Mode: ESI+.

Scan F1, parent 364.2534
95.0871:27 96.0884:42 97.0878:34 117.1043:39 123.1091:47 125.0980:27 126.0225:999[C2H8NO3S+] 128.0074:43 137.1359:36 161.0939:25 162.0238:28 194.9266:30 213.0297:39 214.9998:47 221.0035:42 262.0724:45 278.9937:36 282.2036:45 282.2801:28 301.0267:36 305.0098:28 307.8346:25 319.9294:34 320.1336:31 328.1302:36 338.9973:46 352.9714:25 364.2491:465
Result: [M+H]+ of C18H37NO4S; probably Tau-C16:0, CCCCCCCCCCCCCCCC(=O)NCCS(=O)(=O)O or a near isomer. Eluted at 4.4 min.
Possible structures for C18H37NO4S [M+H]+ (probability): 0.32 Tau-C16:0, CCCCCCCCCCCCCCCC(=O)NCCS(=O)(=O)O | 0.68 not listed

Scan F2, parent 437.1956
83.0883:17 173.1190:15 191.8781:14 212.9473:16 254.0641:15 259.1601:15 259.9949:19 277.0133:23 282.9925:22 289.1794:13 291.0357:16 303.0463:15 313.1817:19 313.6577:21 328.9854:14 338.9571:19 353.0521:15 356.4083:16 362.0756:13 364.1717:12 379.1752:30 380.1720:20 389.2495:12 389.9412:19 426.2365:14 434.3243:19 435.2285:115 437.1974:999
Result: Tentative composition C24H30NaO6+. Another ion of the same compound would help confirm this. Eluted at 3.2 min.

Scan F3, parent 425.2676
113.0021:130[CH6O4P+] 142.0172:66 169.0276:652[C4H10O5P+] 170.0325:84 239.1534:69 239.2397:107[C16H31O+] 295.0074:74 307.0239:115 310.9911:66 313.2780:999[C19H37O3+] 314.2744:235 315.2048:76 321.9936:74 331.2181:133 335.2542:84 343.1870:89 346.9477:76 385.9471:163 395.7658:71 399.7749:69 400.2859:69 401.9760:92 407.2584:433[C20H40O6P+ (loss of H2O)] 408.2623:105 419.1838:102 423.1968:94 423.3929:79 425.2694:76[precursor]
Result: [M+H]+ of C20H41O7P; probably CCCCCCCCCCCCCCCC(=O)OCC(O)COP(=O)(O)OC or a near isomer. Class: Glycerophospholipids. Eluted at 5.2 min.
Possible structures for C20H41O7P [M+H]+ (probability): 0.71 CCCCCCCCCCCCCCCC(=O)OCC(O)COP(=O)(O)OC | 0.29 not listed

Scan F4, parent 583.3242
81.0331:109[C5H5O+] 155.0134:999 184.0785:168 207.1033:109[C12H15O3+] 219.9033:101 238.9722:109 267.2696:172[C18H35O+] 278.9151:113 284.3166:133 299.0541:101 317.0621:133 318.0755:101 318.8715:98 335.0019:109 341.3067:730[C21H41O3+] 342.3127:203 420.1876:101 421.2743:343[C21H42O6P+] 454.0148:148 470.2377:109 477.2133:105 510.9940:125 517.1927:113 524.2463:129 538.1074:137 565.2394:137 565.3243:137[C27H50O10P+ (loss of H2O)] 583.3287:656[precursor]
Result: A weak lead: LPI 18:0, C27H53O12P, [M+H-H2O]+. Another ion of the same compound would help confirm this. Eluted at 4.8 min.

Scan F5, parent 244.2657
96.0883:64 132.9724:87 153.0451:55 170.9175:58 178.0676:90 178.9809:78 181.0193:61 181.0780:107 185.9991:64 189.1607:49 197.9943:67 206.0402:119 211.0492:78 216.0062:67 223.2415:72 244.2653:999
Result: Tentative composition C15H34NO+. This scan alone may not settle the call. Eluted at 3.0 min.

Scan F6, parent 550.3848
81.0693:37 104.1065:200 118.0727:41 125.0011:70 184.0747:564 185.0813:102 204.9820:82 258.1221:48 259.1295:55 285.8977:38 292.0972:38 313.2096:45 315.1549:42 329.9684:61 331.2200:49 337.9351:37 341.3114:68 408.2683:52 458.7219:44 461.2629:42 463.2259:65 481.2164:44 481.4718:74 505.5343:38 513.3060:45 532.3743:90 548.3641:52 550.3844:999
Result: Neutral losses: H2O to 532.3743. Small ions: 104.1065 C5H14NO+. Possible markers: 104.1065 (choline). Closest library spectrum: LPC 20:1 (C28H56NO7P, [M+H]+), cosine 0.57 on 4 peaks; too weak to name it. Eluted at 5.2 min.

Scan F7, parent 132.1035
86.0961:488[C5H12N+ (loss of CH2O2)] 90.0569:132[C3H8NO2+ (loss of C3H6)] 97.0108:124 98.0183:52 100.9937:76 106.0325:128 116.0025:64 120.0279:92 122.0168:72 132.1025:999[precursor]
Result: Tentative composition C6H14NO2+. Eluted at 5.2 min.
Possible structures for C6H13NO2 [M+H]+ (probability): 0.38 Leucine, CC(C)CC(N)C(=O)O | 0.62 not listed

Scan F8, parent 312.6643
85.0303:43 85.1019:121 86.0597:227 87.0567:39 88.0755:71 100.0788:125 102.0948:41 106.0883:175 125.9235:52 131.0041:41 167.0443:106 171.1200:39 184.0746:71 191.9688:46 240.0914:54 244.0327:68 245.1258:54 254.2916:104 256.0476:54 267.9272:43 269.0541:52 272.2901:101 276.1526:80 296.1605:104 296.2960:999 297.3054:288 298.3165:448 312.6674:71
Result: Small ions: 106.0883 C4H12NO2+, 88.0755 C4H10NO+, 86.0597 C4H8NO+, 85.1019 C6H13+. Eluted at 3.7 min.

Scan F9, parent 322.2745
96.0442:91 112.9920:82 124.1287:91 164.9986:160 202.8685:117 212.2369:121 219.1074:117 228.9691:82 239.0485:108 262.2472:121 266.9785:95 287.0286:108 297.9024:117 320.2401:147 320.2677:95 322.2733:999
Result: Tentative composition C18H37NNaO2+. Another ion of the same compound would help confirm this. Eluted at 5.5 min.

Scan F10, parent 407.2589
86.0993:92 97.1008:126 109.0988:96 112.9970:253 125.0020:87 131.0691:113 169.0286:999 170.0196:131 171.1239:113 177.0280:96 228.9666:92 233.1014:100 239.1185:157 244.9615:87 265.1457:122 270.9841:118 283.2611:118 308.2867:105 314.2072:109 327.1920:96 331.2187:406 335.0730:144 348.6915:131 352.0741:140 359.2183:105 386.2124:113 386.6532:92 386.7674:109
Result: Tentative composition C20H40O6P+. Another ion of the same compound would help confirm this. Much of the strong signal is not assigned to this ion. Eluted at 5.2 min.

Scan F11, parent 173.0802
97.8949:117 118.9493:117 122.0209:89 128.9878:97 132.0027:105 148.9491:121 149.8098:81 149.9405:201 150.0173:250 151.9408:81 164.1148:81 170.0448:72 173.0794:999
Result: Tentative composition C6H14NaO4+. Another ion of the same compound would help confirm this. Eluted at 2.8 min.

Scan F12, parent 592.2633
120.9674:65 153.0245:61 155.0607:51 184.0735:110 203.1769:53 244.0553:69 249.0788:57[C13H13O5+] 260.9635:59 313.2742:59[C19H37O3+] 386.2644:61 387.9603:55 418.0670:72 425.6668:82 426.2779:51 442.3152:67 470.5338:74 482.9870:65 487.2160:69 497.1986:53 503.1927:206 505.2353:621 506.2285:229[C24H38NNaO7P+ (loss of C4H6O2)] 521.1950:116[C24H35NaO9P+ (loss of C4H9N)] 546.1212:65 570.2852:84 590.2571:100 590.3157:157 592.2693:999[precursor]
Result: A weak lead: LPS 22:6, C28H44NO9P, [M+Na]+. Another ion of the same compound would help confirm this. Eluted at 3.7 min.

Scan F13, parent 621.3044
129.0543:66[C6H9O3+] 131.0851:74[C10H11+] 133.1000:45 155.0148:123 173.0219:70[C3H10O6P+] 173.1306:53 199.1454:44 203.1811:87[C15H23+] 245.2297:43[C18H29+] 261.0390:110 267.9471:62 269.2275:147[C20H29+] 287.2386:181[C20H31O+] 288.2442:74 291.9409:49 317.0658:205 331.9573:51 335.0692:141[C16H16O6P+] 361.2177:56[C18H34O5P+] 361.2748:999[C23H37O3+] 362.2782:220 363.2799:43 441.2407:77[C23H38O6P+] 455.9916:106 478.0018:45 540.0105:54 585.2828:56[C29H46O10P+ (loss of 2 H2O)] 603.2966:163[C29H48O11P+ (loss of H2O)]
Result: Likely the lipid LPI 20:4 (C29H49O12P, [M+H]+). Eluted at 3.7 min.

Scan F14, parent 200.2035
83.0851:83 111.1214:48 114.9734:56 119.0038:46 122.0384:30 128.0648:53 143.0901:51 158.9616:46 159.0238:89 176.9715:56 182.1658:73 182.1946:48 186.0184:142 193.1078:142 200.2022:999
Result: Tentative composition C12H26NO+. This scan alone may not settle the call. Eluted at 5.1 min.

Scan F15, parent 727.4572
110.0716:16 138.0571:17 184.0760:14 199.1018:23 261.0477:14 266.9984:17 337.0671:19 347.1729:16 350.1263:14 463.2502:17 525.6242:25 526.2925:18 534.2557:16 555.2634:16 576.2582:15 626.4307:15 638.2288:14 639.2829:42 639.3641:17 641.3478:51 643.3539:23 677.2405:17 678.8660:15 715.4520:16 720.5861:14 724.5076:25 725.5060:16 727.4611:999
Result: Tentative composition C37H68NaO12+. Another ion of the same compound would help confirm this. Eluted at 4.8 min.

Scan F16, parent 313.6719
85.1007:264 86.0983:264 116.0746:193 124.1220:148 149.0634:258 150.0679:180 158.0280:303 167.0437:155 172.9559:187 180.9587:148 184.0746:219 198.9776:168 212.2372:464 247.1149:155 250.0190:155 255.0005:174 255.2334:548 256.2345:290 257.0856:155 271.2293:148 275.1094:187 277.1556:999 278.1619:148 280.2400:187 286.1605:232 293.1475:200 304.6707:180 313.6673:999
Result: Small ions: 86.0983 C5H12N+, 85.1007 C6H13+. Eluted at 4.1 min.

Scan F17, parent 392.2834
83.0852:37 97.1089:48 109.1013:62[C8H13+] 113.1352:35 115.0138:38 126.0224:999[C2H8NO3S+] 128.0146:35 150.8778:35 154.9915:45 155.0154:75 222.0140:47 223.0890:38 248.9621:34 267.2686:48[C18H35O+] 269.9951:37 284.9610:52 286.3033:32 321.1915:38 326.2615:42 337.9467:32 353.8117:44 354.7057:37 355.1888:40 368.2615:38 372.9189:32 380.7882:32 390.2722:34 392.2838:273[precursor]
Result: Tentatively Tau-C18:0, CCCCCCCCCCCCCCCCCC(=O)NCCS(=O)(=O)O or a related isomer (C20H41NO4S, [M+H]+). Eluted at 5.6 min.
Possible structures for C20H41NO4S [M+H]+ (probability): 0.52 Tau-C18:0, CCCCCCCCCCCCCCCCCC(=O)NCCS(=O)(=O)O | 0.48 not listed

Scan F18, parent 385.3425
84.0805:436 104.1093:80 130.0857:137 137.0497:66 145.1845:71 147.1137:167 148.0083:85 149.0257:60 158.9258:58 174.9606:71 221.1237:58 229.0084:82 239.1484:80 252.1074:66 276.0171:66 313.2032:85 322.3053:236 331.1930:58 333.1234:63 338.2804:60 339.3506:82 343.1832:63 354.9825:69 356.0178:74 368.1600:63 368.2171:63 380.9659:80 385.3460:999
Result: Tentatively Lys-C16:0, CCCCCCCCCCCCCCCC(=O)NC(CCCCN)C(=O)O or a related isomer (C22H44N2O3, [M+H]+). Eluted at 3.9 min.

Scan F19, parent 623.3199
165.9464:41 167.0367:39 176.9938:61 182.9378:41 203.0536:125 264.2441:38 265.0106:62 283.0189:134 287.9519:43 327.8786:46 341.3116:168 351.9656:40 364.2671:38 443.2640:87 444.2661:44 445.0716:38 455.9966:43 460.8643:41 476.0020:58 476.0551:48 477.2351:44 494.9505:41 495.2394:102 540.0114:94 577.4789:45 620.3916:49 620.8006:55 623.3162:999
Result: The ion is C27H53NaO12P+. Another ion of the same compound would help confirm this. Eluted at 4.9 min.

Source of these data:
Organism: Mus musculus
Mass spectrometer: Bruker impact HD (Q-TOF)
Preparation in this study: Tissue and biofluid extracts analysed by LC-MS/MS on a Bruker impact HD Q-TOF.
Study design: Metabolomics of maternal and fetal tissues and biofluids in a mouse maternal immune stimulation (MIA) model at embryonic day 17.5. Dams were injected with saline or poly(I:C), and many organs were sampled to study the fetomaternal metabolome and the microbiome's role.
Treatment: saline (vehicle control)
Material: fetal brain
Time: embryonic day 17.5
Study: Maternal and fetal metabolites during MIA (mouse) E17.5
Keywords: Microbiome, pregnancy, fetomaternal
MassIVE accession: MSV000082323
